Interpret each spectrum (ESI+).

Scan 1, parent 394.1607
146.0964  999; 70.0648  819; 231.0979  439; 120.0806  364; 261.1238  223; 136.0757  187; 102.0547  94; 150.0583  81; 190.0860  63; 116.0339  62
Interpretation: Peaks explained: 231.0979 C9H15N2O5+, 146.0964 C10H12N+, 70.0648 C4H8N+. Tentatively Tyr-Pro-Asp, NC(Cc1ccc(O)cc1)C(=O)N1CCCC1C(=O)NC(CC(=O)O)C(=O)O or a related isomer (C18H23N3O7, [M+H]+). Confidence 0.50. Eluted at 110 s.

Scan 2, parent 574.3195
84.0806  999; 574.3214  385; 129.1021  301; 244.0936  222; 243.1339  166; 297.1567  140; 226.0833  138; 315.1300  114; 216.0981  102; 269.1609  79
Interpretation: By mass alone: 129.1021 C6H13N2O+, 84.0806 C5H10N+. No confident formula. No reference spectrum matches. Eluted at 110 s.

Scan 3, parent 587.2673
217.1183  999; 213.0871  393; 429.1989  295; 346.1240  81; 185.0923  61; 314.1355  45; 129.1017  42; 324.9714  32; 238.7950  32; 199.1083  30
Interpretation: Likely formula C24H38N6O11 ([M+H]+, ion C24H39N6O11+). A better scan would help confirm this. Confidence 0.92. Eluted at 110 s.
Possible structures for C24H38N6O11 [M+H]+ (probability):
- CC(C)C(N)C(=O)NC(CCC(=O)O)C(=O)NC(CC(=O)O)C(=O)N1CCCC1C(=O)NC(CCC(N)=O)C(=O)O (in silico), p=12%
- none of these, p=88%

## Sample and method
Organism: Amycolatopsis japonicum
MS platform: Orbitrap ID-X
Preparation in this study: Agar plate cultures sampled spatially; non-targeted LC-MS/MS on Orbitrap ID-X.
Setting: agar plate
Data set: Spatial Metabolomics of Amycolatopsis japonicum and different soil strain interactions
